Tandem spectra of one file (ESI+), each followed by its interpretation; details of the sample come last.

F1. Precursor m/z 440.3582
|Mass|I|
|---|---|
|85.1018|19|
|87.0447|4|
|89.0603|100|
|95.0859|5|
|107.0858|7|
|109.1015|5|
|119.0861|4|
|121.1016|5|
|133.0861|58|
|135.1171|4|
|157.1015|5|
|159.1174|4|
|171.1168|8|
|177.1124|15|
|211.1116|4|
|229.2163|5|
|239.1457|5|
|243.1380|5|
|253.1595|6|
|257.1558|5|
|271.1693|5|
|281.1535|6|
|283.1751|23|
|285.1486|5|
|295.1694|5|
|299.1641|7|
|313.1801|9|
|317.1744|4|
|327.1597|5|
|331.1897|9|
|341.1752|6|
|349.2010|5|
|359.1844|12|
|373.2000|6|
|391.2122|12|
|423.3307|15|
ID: [M+NH4]+ of C22H46O7; a weak lead is CCCCCCCCCCOCCOCCOCCOCCOCCOCCO or something close to it. Class: Organooxygen compounds. Estimated probability 0.51. Retention time: 10.3 min.
Assigned peaks: 283.1751 = C12H27O7+ (loss of C10H23N); 229.2163 = C14H29O2+; 177.1124 = C8H17O4+; 171.1168 = C13H15+; 159.1174 = C12H15+; 157.1015 = C12H13+; 135.1171 = C10H15+; 133.0861 = C6H13O3+; 121.1016 = C9H13+; 119.0861 = C9H11+; 109.1015 = C8H13+; 107.0858 = C8H11+; 95.0859 = C7H11+; 89.0603 = C4H9O2+; 87.0447 = C4H7O2+; 85.1018 = C6H13+
Possible structures for C22H46O7 [M+NH4]+ (probability): CCCCCCCCCCOCCOCCOCCOCCOCCOCCO 44%; CC(C)CCCCCCCOCCOCCOCCOCCOCCOCCO 5%; something else 51%

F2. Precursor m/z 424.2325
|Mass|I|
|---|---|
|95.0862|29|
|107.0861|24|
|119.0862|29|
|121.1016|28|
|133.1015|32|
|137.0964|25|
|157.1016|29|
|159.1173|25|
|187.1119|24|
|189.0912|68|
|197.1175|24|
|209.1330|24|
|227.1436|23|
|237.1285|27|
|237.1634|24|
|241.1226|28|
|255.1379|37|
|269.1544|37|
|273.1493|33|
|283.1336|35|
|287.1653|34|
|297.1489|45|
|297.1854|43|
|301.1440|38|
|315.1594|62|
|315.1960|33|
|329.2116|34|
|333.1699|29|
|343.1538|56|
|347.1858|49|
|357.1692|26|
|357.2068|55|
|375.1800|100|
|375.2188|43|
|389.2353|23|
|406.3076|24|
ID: C22H34NO7+; most likely C22H30O7 as [M+NH4]+. No structure assigned. Estimated probability 0.95. Retention time: 10.2 min.
Assigned peaks: 347.1858 = C20H27O5+ (loss of C2H7NO2); 333.1699 = C19H25O5+ (loss of C3H9NO2); 329.2116 = C21H29O3+ (loss of CH5NO4); 315.1960 = C20H27O3+ (loss of C2H7NO4); 315.1594 = C19H23O4+ (loss of C3H11NO3); 297.1854 = C20H25O2+ (loss of C2H9NO5); 297.1489 = C19H21O3+ (loss of C3H13NO4); 287.1653 = C18H23O3+ (loss of C4H11NO4); 273.1493 = C17H21O3+ (loss of C5H13NO4); 227.1436 = C16H19O+ (loss of C6H15NO6); 209.1330 = C16H17+; 197.1175 = C11H17O3+; 189.0912 = C12H13O2+; 187.1119 = C13H15O+; 159.1173 = C12H15+; 157.1016 = C12H13+; 137.0964 = C9H13O+; 133.1015 = C10H13+; 121.1016 = C9H13+; 119.0862 = C9H11+; 107.0861 = C8H11+; 95.0862 = C7H11+

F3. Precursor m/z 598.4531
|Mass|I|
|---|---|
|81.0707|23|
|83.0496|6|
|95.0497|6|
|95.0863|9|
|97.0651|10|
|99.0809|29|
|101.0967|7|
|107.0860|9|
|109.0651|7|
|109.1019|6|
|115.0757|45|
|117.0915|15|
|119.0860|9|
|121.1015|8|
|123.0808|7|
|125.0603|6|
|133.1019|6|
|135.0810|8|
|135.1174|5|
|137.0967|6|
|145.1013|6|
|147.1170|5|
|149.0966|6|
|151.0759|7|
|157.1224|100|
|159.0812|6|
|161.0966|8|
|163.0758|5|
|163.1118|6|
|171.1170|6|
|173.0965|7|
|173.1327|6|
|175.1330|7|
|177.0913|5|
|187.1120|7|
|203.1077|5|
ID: C30H64NO10+; most likely C30H60O10 as [M+NH4]+. No structure assigned. Estimated probability 0.78. Retention time: 10.3 min.
Assigned peaks: 203.1077 = C13H15O2+; 187.1120 = C13H15O+; 177.0913 = C11H13O2+; 175.1330 = C9H19O3+; 173.1327 = C13H17+; 173.0965 = C12H13O+; 171.1170 = C13H15+; 163.1118 = C11H15O+; 163.0758 = C10H11O2+; 161.0966 = C11H13O+; 159.0812 = C11H11O+; 157.1224 = C9H17O2+; 151.0759 = C9H11O2+; 149.0966 = C10H13O+; 147.1170 = C11H15+; 145.1013 = C11H13+; 137.0967 = C9H13O+; 135.1174 = C10H15+; 135.0810 = C9H11O+; 133.1019 = C10H13+; 125.0603 = C7H9O2+; 123.0808 = C8H11O+; 121.1015 = C9H13+; 119.0860 = C9H11+; 117.0915 = C6H13O2+; 115.0757 = C6H11O2+; 109.1019 = C8H13+; 109.0651 = C7H9O+; 107.0860 = C8H11+; 101.0967 = C6H13O+; 99.0809 = C6H11O+; 97.0651 = C6H9O+; 95.0863 = C7H11+; 95.0497 = C6H7O+; 83.0496 = C5H7O+; 81.0707 = C6H9+
Possible structures for C30H60O10 [M+NH4]+ (probability): C=CCOCC(C)OCC(C)OCC(C)OCC(C)OCC(C)OCC(C)OCC(C)OCC(C)OCC(C)O (in silico) 9%; 1,5,9,13,17,21,25,29,33,37-decaoxacyclotetracontane, C1COCCCOCCCOCCCOCCCOCCCOCCCOCCCOCCCOCCCOC1 5%; C=CCOC(C)COC(C)COC(C)COC(C)COC(C)COC(C)COC(C)COC(C)COC(C)CO (in silico) 3%; something else 83%

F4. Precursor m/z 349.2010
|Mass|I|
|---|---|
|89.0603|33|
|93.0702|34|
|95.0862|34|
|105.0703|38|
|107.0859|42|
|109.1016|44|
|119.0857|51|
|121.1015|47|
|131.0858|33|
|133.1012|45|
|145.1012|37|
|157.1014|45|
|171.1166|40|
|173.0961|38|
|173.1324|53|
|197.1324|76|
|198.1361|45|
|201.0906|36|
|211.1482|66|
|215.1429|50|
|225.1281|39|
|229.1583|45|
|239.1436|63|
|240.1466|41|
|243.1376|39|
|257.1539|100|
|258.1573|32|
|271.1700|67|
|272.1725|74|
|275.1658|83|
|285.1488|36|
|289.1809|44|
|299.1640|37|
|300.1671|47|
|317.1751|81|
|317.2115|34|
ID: C20H29O5+; most likely C20H28O5 as [M+H]+. No structure assigned. Estimated probability 0.83. Retention time: 10.4 min.
Assigned peaks: 317.1751 = C19H25O4+ (loss of CH4O); 289.1809 = C18H25O3+ (loss of C2H4O2); 285.1488 = C18H21O3+ (loss of C2H8O2); 275.1658 = C17H23O3+ (loss of C3H6O2); 271.1700 = C18H23O2+ (loss of C2H6O3); 257.1539 = C17H21O2+ (loss of C3H8O3); 239.1436 = C17H19O+ (loss of C3H10O4); 215.1429 = C15H19O+ (loss of C5H10O4); 211.1482 = C16H19+ (loss of C4H10O5); 197.1324 = C15H17+ (loss of C5H12O5); 173.1324 = C13H17+ (loss of C7H12O5); 173.0961 = C12H13O+ (loss of C8H16O4); 171.1166 = C13H15+ (loss of C7H14O5); 157.1014 = C12H13+ (loss of C8H16O5); 145.1012 = C11H13+; 133.1012 = C10H13+; 131.0858 = C10H11+; 121.1015 = C9H13+; 119.0857 = C9H11+; 109.1016 = C8H13+; 107.0859 = C8H11+; 105.0703 = C8H9+; 95.0862 = C7H11+; 93.0702 = C7H9+
Possible structures (probability): COC(=O)CC1(CC=C(C)CCC=C(C)C(=O)OC)CC(=O)CCC1O as [M+H-H2O]+ 6%; COC(=O)CC1CCC2C3CC(=O)CC3(C)CCC2C12COC(=O)C2 as [M+H]+ 5%; something else 89%

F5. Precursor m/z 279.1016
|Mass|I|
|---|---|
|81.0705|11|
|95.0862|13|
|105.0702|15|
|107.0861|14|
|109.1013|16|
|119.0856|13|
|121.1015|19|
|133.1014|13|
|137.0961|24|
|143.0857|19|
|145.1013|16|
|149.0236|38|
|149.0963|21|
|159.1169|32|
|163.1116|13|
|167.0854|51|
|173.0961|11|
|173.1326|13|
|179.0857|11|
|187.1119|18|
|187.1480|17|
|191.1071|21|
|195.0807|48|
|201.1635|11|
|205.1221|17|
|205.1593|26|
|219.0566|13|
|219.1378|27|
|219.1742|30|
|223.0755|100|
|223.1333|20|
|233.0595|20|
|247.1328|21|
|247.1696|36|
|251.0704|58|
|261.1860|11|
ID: C18H15O3+; most likely C18H14O3 as [M+H]+. No structure assigned. Retention time: 10.2 min.

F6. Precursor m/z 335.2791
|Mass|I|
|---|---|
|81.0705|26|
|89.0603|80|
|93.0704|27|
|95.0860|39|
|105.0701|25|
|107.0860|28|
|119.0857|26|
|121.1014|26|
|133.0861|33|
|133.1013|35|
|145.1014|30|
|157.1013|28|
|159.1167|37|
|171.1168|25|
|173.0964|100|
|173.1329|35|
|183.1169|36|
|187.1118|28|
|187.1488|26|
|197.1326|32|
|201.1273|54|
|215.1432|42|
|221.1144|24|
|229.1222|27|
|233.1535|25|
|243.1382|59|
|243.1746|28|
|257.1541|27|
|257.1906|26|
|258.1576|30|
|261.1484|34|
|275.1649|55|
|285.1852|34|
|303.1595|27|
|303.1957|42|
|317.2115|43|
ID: Composition C18H39O5+; not identified further. A better scan would help confirm this. Retention time: 10.4 min.

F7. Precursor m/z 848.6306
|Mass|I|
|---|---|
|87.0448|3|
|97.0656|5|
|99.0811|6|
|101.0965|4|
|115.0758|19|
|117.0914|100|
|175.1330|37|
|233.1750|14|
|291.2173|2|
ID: Likely CC(O)COC(C)COC(C)COC(C)COC(C)COC(C)COC(C)COC(C)COC(C)COC(C)COC(C)COC(C)COC(C)COC(C)CO (C42H86O15, [M+NH4]+). Class: Organooxygen compounds. Estimated probability 0.78. Retention time: 10.3 min.
Assigned peaks: 233.1750 = C12H25O4+; 175.1330 = C9H19O3+; 117.0914 = C6H13O2+; 115.0758 = C6H11O2+; 101.0965 = C6H13O+; 99.0811 = C6H11O+; 97.0656 = C6H9O+
Possible structures for C42H86O15 [M+NH4]+ (probability): CC(O)COC(C)COC(C)COC(C)COC(C)COC(C)COC(C)COC(C)COC(C)COC(C)COC(C)COC(C)COC(C)COC(C)CO 78%; something else 22%

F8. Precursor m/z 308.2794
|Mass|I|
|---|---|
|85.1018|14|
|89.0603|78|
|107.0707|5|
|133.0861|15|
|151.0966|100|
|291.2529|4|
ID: [M+NH4]+ of C16H34O4; a weak lead is 2-[2-(2-decoxyethoxy)ethoxy]ethanol, CCCCCCCCCCOCCOCCOCCO or something close to it. Class: Organooxygen compounds. Estimated probability 0.56. Retention time: 10.3 min.
Assigned peaks: 151.0966 = C6H15O4+ (loss of C10H23N); 107.0707 = C4H11O3+; 85.1018 = C6H13+
Possible structures for C16H34O4 [M+NH4]+ (probability): 2-[2-(2-decoxyethoxy)ethoxy]ethanol, CCCCCCCCCCOCCOCCOCCO 56%; 2-[2-[2-(8-methylnonoxy)ethoxy]ethoxy]ethanol, CC(C)CCCCCCCOCCOCCOCCO 11%; something else 33%

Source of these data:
Source given for the study: environmental samples
Instrument: Q Exactive
Preparation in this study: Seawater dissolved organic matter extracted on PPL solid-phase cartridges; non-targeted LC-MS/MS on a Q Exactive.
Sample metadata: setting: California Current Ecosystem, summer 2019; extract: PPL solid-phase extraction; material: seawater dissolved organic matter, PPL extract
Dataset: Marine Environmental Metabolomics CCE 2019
